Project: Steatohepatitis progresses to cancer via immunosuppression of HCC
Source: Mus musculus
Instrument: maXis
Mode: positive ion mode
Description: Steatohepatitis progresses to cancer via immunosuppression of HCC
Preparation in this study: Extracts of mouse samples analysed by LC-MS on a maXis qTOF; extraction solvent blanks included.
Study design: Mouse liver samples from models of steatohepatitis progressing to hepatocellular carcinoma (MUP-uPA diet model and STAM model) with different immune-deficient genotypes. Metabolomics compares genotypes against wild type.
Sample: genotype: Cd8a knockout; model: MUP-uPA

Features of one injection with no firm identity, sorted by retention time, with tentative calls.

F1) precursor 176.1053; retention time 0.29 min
	84.046|67 C4H6NO+ (C2H8N2O2 lost)
	102.056|71 C4H8NO2+ from *CCC(N)C(=O)O
	113.073|168 C5H9N2O+ (CH5NO2 lost)
	114.055|22
	115.088|25
	116.071|58 C5H10NO2+ from *CCCC(N)C(=O)O
	118.089|36
	129.105|47
	130.053|38
	130.088|65
	157.062|48
	158.084|96
	158.120|23
	159.078|999 C6H11N2O3+ (NH3 lost)
	160.081|56
	176.104|663 C6H14N3O3+ (precursor)
Result: [M+H]+ of C6H13N3O3, probably Citrulline, NC(=O)NCCCC(N)C(=O)O. Class: Carboxylic acids and derivatives. Confidence 0.87.
Ranked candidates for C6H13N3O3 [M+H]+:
  0.87 Citrulline, NC(=O)NCCCC(N)C(=O)O
  0.13 other

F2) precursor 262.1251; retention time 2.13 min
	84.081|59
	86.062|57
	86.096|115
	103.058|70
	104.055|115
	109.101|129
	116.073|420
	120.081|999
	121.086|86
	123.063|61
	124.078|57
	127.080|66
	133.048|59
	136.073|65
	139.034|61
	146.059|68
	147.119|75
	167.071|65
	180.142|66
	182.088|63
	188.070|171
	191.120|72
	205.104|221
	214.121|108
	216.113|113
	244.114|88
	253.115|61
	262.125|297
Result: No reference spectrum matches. No confident formula. Losses from the precursor: CH4S to 214.121. Low-mass fragments fit 124.078 C7H10NO+, 86.096 C5H12N+, 86.062 C4H8NO+, 84.081 C5H10N+.

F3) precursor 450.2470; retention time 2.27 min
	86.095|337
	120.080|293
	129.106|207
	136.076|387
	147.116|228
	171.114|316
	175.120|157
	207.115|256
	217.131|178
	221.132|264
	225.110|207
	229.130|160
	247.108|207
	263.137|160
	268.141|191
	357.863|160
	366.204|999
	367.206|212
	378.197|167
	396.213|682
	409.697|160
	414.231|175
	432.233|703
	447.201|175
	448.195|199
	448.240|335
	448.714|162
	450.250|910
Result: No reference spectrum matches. Tentative formulas, best first: C22H37NNaO7+ 0.45. Losses from the precursor: H2O to 432.233, 3 H2O to 396.213. Low-mass fragments fit 86.095 C5H12N+. Often a marker: 86.095 (leucine or isoleucine immonium); isomers are possible.

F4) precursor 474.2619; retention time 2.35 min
	86.097|623 C5H12N+
	129.103|247 C6H13N2O+
	136.077|190 C8H10NO+
	143.117|262
	159.076|190
	169.083|177 C4H13N2O5+
	197.134|209 C15H17+
	201.126|225 C9H17N2O3+
	215.141|440 C10H19N2O3+
	216.103|158 C13H14NO2+
	217.084|174 C8H13N2O5+
	229.155|190 C11H21N2O3+
	244.096|521
	245.105|177
	281.131|187 C17H17N2O2+
	316.125|193 C11H18N5O6+
	343.164|303
	357.180|322 C15H25N4O6+
	379.224|161
	403.750|171
	428.253|180 C19H34N5O6+ (CH2O2 lost)
	456.240|171
	457.751|240
	464.762|212
	471.235|240
	472.233|193
	472.279|300
	474.257|999 C20H36N5O8+ (precursor)
Result: Tentative composition C20H36N5O8+. A better scan would help confirm this. Confidence 0.52.

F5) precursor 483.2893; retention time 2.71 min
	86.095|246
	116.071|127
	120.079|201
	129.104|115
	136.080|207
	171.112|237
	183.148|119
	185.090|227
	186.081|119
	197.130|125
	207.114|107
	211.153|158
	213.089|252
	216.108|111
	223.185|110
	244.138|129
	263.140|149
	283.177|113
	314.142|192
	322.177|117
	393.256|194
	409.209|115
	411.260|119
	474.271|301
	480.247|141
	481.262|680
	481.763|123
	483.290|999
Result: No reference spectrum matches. No confident formula. Low-mass fragments fit 116.071 C5H10NO2+, 86.095 C5H12N+. Often a marker: 86.095 (leucine or isoleucine immonium); isomers are possible.

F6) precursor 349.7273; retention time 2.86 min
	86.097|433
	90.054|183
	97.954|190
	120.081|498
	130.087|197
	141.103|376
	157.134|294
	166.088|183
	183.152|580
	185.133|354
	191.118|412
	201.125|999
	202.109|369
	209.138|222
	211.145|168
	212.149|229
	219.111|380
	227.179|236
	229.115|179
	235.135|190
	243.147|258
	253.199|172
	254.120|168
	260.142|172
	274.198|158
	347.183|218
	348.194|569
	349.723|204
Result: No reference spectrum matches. No confident formula. Low-mass fragments fit 90.054 C3H8NO2+, 86.097 C5H12N+. Often a marker: 86.097 (leucine or isoleucine immonium); isomers are possible.

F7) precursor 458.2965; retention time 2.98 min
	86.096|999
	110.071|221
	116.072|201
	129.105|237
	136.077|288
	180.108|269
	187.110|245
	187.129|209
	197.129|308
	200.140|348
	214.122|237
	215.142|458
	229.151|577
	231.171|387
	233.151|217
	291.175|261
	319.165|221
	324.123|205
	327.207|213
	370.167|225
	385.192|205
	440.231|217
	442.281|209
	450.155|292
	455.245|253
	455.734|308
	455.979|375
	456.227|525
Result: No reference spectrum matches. No confident formula. Low-mass fragments fit 116.072 C5H10NO2+, 86.096 C5H12N+. Often a marker: 86.096 (leucine or isoleucine immonium); isomers are possible.

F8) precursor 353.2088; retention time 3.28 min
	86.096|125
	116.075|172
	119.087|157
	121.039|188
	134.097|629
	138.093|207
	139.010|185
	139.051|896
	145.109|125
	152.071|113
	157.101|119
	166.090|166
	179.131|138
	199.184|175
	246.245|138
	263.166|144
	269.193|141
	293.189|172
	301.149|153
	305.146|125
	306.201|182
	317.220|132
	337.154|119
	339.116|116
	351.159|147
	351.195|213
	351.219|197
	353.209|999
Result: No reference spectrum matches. No confident formula. Losses from the precursor: C2H4O2 to 293.189. Low-mass fragments fit 86.096 C5H12N+.
